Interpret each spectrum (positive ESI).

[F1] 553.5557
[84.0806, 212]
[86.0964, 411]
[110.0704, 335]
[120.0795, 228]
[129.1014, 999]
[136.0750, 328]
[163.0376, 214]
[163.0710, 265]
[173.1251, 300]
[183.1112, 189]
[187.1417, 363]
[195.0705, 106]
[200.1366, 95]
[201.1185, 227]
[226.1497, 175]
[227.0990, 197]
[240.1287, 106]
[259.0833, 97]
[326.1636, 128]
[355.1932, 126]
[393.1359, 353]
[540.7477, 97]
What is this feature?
Small ions: 110.0704 C5H8N3+, 86.0964 C5H12N+, 84.0806 C5H10N+. Commonly read as 110.0704 (histidine immonium), 86.0964 (leucine or isoleucine immonium), 84.0806 (lysine or pipecolate immonium), though other structures fit. RT 182 s.

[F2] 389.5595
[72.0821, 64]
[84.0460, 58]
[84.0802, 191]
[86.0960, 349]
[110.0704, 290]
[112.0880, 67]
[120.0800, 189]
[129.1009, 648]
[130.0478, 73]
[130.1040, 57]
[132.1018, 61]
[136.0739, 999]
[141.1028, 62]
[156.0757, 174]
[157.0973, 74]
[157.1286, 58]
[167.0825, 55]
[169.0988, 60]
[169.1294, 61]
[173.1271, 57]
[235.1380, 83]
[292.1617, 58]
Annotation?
Small ions: 157.0973 C7H13N2O2+, 141.1028 C7H13N2O+, 110.0704 C5H8N3+, 86.0960 C5H12N+, 84.0802 C5H10N+. Commonly read as 110.0704 (histidine immonium), 86.0960 (leucine or isoleucine immonium), 84.0802 (lysine or pipecolate immonium), though other structures fit. RT 182 s.

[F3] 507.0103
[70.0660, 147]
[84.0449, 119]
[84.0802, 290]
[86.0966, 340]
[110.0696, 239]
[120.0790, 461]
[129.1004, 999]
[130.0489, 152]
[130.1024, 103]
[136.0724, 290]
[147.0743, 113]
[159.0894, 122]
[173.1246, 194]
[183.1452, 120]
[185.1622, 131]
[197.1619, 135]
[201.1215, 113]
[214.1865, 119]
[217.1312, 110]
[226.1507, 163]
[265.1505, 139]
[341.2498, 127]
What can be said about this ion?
Small ions: 86.0966 C5H12N+, 84.0802 C5H10N+, 84.0449 C4H6NO+, 70.0660 C4H8N+. Commonly read as 86.0966 (leucine or isoleucine immonium), 84.0802 (lysine or pipecolate immonium), though other structures fit. RT 190 s.

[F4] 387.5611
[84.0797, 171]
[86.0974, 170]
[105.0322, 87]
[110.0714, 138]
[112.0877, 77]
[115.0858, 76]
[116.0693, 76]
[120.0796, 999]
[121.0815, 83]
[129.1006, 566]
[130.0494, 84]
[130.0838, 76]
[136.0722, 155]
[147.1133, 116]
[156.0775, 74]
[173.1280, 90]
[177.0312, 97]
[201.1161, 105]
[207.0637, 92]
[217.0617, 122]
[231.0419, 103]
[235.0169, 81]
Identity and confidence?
Small ions: 130.0494 C5H8NO3+, 115.0858 C5H11N2O+. RT 167 s.

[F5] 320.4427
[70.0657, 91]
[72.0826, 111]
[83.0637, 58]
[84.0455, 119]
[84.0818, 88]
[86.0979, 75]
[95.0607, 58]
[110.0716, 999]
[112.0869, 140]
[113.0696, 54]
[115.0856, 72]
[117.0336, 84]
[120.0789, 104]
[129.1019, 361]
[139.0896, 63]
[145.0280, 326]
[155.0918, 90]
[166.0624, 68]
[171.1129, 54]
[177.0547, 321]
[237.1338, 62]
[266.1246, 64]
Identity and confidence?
Small ions: 112.0869 C5H10N3+, 95.0607 C5H7N2+, 70.0657 C4H8N+. RT 136 s.

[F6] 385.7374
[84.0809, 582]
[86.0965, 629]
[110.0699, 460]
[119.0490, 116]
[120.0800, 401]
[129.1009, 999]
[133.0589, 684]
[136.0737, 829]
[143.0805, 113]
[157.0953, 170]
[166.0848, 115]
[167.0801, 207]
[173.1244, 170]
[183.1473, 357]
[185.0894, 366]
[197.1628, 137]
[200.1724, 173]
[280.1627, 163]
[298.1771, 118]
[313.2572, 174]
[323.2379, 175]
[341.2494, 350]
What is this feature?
Small ions: 143.0805 C6H11N2O2+, 86.0965 C5H12N+, 84.0809 C5H10N+. Commonly read as 86.0965 (leucine or isoleucine immonium), 84.0809 (lysine or pipecolate immonium), though other structures fit. RT 180 s.

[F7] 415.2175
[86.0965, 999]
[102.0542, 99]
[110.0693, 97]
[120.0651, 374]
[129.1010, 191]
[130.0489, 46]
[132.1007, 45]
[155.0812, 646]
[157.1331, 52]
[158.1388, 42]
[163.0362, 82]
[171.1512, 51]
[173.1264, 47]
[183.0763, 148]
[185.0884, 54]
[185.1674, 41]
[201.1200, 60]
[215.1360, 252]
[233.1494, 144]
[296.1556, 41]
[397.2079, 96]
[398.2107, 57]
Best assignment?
Ion formula probably C18H31N4O7+. Confidence 0.77. RT 141 s.
Annotated peaks: 86.0965 C5H12N+; 102.0542 C4H8NO2+; 130.0489 C5H8NO3+; 155.0812 C7H11N2O2+; 157.1331 C8H17N2O+; 183.0763 C8H11N2O3+; 233.1494 C10H21N2O4+ (loss of C8H10N2O3); 397.2079 C18H29N4O6+ (loss of H2O)

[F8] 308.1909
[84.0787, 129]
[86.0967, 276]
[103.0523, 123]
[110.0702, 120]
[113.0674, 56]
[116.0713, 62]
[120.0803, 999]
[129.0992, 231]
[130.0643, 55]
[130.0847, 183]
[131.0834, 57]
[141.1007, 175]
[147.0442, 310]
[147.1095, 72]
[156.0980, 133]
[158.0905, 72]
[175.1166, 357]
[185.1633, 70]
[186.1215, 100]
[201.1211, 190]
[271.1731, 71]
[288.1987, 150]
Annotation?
Small ions: 116.0713 C5H10NO2+, 86.0967 C5H12N+. Commonly read as 86.0967 (leucine or isoleucine immonium), though other structures fit. RT 175 s.

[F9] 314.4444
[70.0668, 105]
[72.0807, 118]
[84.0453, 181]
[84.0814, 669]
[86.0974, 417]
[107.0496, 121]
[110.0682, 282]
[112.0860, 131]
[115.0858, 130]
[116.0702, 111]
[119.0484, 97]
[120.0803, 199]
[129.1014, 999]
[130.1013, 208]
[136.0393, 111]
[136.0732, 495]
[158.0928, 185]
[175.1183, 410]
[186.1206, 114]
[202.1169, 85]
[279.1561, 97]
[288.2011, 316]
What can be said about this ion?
Small ions: 107.0496 C7H7O+, 84.0814 C5H10N+, 72.0807 C4H10N+. Commonly read as 84.0814 (lysine or pipecolate immonium), though other structures fit. RT 156 s.

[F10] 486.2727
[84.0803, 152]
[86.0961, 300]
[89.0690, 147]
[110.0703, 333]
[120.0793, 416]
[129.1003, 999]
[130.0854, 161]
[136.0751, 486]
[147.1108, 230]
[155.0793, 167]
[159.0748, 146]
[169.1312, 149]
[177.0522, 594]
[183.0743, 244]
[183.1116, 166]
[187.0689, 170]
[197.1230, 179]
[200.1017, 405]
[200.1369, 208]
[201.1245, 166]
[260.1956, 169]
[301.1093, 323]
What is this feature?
Small ions: 110.0703 C5H8N3+, 86.0961 C5H12N+, 84.0803 C5H10N+. Commonly read as 110.0703 (histidine immonium), 86.0961 (leucine or isoleucine immonium), 84.0803 (lysine or pipecolate immonium), though other structures fit. RT 181 s.

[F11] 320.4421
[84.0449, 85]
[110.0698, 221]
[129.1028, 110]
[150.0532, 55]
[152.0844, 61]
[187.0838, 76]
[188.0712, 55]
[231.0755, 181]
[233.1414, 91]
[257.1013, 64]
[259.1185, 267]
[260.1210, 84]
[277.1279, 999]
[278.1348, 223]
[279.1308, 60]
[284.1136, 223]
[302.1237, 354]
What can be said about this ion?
Small ions: 84.0449 C4H6NO+. RT 115 s.

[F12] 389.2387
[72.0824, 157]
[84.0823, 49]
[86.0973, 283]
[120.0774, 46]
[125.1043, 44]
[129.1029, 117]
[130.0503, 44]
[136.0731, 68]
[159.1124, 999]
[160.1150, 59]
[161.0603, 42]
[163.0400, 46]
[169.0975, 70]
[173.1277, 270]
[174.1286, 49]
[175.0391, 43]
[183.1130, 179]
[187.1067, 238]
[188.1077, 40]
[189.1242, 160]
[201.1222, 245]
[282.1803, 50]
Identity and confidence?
Likely formula C17H32N4O6 ([M+H]+, ion C17H33N4O6+). Confidence 0.81. RT 139 s.
Annotated peaks: 86.0973 C5H12N+; 130.0503 C5H8NO3+; 159.1124 C7H15N2O2+; 161.0603 C10H9O2+; 169.0975 C8H13N2O2+; 173.1277 C8H17N2O2+; 175.0391 C10H7O3+; 183.1130 C9H15N2O2+; 187.1067 C8H15N2O3+; 189.1242 C8H17N2O3+; 201.1222 C9H17N2O3+ (loss of C8H16N2O3); 282.1803 C14H24N3O3+ (loss of C3H9NO3)
Candidates for C17H32N4O6 [M+H]+, with the chance of each: CCC(C)C(NC(=O)C(N)CO)C(=O)NC(C(=O)NC(C)C(=O)O)C(C)C (10%); CC(C)CC(N)C(=O)NC(CO)C(=O)NC(C(=O)NC(C)C(=O)O)C(C)C (in silico) (5%); CCC(C)C(N)C(=O)NC(CO)C(=O)NC(C(=O)NC(C)C(=O)O)C(C)C (in silico) (3%); not listed (82%)

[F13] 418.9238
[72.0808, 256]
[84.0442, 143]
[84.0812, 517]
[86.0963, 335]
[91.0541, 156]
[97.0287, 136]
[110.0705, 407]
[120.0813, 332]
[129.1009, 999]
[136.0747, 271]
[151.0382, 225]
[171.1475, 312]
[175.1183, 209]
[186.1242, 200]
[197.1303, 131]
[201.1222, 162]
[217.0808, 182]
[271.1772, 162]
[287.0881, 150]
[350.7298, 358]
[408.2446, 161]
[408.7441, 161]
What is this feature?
Small ions: 110.0705 C5H8N3+, 97.0287 C5H5O2+, 91.0541 C7H7+, 86.0963 C5H12N+, 84.0812 C5H10N+, 84.0442 C4H6NO+, 72.0808 C4H10N+. Commonly read as 110.0705 (histidine immonium), 91.0541 (benzyl or tropylium), 86.0963 (leucine or isoleucine immonium), though other structures fit. RT 156 s.

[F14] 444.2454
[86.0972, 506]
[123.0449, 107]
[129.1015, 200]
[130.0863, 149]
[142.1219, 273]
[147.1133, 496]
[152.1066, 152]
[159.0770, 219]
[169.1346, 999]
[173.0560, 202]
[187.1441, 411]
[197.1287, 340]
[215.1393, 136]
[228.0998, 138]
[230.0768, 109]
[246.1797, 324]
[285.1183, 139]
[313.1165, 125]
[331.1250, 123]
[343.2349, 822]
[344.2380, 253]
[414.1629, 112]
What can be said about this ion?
Small ions: 130.0863 C6H12NO2+, 86.0972 C5H12N+. Commonly read as 86.0972 (leucine or isoleucine immonium), though other structures fit. RT 87 s.

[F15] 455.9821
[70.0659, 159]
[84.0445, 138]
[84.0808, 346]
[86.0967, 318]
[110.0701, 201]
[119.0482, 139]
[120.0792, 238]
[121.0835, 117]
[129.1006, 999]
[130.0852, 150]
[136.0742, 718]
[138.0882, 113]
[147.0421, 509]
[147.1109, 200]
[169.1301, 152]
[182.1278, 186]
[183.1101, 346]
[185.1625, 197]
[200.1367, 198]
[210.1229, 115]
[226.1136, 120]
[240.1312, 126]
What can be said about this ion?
Small ions: 86.0967 C5H12N+, 84.0808 C5H10N+, 84.0445 C4H6NO+, 70.0659 C4H8N+. Commonly read as 86.0967 (leucine or isoleucine immonium), 84.0808 (lysine or pipecolate immonium), 70.0659 (proline immonium), though other structures fit. RT 169 s.

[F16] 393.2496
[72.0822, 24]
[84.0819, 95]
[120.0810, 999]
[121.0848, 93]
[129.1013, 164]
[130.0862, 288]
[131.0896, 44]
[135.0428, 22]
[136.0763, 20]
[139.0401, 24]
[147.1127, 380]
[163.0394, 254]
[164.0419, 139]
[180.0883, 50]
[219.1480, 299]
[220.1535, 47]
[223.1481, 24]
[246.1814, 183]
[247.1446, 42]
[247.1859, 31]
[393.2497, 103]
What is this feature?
[M+H]+ of C20H32N4O4; probably phenylalanylvalyllysine, CC(C)C(NC(=O)C(N)Cc1ccccc1)C(=O)NC(CCCCN)C(=O)O or a near isomer. Confidence 0.74. RT 27 s.
Annotated peaks: 130.0862 C6H12NO2+; 147.1127 C6H15N2O2+; 163.0394 C9H7O3+; 219.1480 C13H19N2O+ (loss of C7H14N2O3); 246.1814 C11H24N3O3+ (loss of C9H9NO); 247.1446 C14H19N2O2+ (loss of C6H14N2O2); 393.2497 precursor
Candidates for C20H32N4O4 [M+H]+, with the chance of each: phenylalanylvalyllysine, CC(C)C(NC(=O)C(N)Cc1ccccc1)C(=O)NC(CCCCN)C(=O)O (74%); not listed (26%)

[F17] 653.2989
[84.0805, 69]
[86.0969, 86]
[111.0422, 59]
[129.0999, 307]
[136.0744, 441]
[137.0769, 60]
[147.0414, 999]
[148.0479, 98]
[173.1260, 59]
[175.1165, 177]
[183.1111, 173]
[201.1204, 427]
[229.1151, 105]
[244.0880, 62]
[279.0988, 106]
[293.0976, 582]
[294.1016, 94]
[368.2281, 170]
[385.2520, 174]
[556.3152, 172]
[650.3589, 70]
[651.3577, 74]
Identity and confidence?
Small ions: 86.0969 C5H12N+, 84.0805 C5H10N+. RT 174 s.

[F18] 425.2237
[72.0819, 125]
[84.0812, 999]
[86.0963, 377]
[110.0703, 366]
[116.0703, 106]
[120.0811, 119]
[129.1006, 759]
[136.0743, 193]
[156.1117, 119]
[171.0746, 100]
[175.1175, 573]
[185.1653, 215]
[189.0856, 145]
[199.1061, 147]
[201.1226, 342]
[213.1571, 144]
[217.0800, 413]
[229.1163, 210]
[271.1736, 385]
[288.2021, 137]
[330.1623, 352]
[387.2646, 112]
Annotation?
Small ions: 116.0703 C5H10NO2+, 86.0963 C5H12N+, 84.0812 C5H10N+. Commonly read as 86.0963 (leucine or isoleucine immonium), 84.0812 (lysine or pipecolate immonium), though other structures fit. RT 154 s.

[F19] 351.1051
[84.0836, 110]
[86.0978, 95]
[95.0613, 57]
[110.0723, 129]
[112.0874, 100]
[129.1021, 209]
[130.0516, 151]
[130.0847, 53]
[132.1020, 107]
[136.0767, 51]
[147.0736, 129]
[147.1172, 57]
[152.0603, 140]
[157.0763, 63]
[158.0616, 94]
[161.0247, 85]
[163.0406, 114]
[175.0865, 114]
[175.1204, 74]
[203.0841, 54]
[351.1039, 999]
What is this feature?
Small ions: 157.0763 C10H9N2+, 147.1172 C11H15+, 132.1020 C6H14NO2+. RT 24 s.

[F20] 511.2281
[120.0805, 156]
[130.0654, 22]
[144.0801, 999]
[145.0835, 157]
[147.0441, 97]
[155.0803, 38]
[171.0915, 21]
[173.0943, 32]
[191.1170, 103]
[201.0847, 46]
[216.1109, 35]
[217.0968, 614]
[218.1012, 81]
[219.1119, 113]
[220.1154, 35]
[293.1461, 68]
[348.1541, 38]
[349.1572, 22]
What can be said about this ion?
Small ions: 144.0801 C10H10N+. RT 94 s.

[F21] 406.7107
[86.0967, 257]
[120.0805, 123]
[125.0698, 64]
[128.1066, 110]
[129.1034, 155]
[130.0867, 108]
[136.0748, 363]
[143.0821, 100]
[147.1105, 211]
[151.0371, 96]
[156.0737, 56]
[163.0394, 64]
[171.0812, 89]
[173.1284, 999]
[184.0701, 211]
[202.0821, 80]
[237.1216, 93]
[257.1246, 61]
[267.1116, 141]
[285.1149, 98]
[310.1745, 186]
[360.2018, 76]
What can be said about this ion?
Small ions: 130.0867 C6H12NO2+, 86.0967 C5H12N+. Commonly read as 86.0967 (leucine or isoleucine immonium), though other structures fit. RT 68 s.

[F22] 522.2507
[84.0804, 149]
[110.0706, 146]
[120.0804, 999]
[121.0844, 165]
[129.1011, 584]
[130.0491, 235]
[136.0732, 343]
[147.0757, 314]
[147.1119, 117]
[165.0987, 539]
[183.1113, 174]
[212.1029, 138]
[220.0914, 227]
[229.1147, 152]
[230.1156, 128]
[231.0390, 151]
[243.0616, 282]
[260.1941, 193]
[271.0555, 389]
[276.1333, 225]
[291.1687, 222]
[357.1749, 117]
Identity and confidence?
Small ions: 147.1119 C6H15N2O2+, 147.0757 C5H11N2O3+, 130.0491 C5H8NO3+, 110.0706 C5H8N3+, 84.0804 C5H10N+. RT 159 s.

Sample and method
Organism or sample type: Solanum tuberosum
MS platform: maXis
Preparation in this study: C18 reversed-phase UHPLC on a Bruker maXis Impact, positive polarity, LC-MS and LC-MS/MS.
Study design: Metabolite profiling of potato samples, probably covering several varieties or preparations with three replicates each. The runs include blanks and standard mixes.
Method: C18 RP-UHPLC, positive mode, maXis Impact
Study: Food potato 2018
Tags: Food, potato
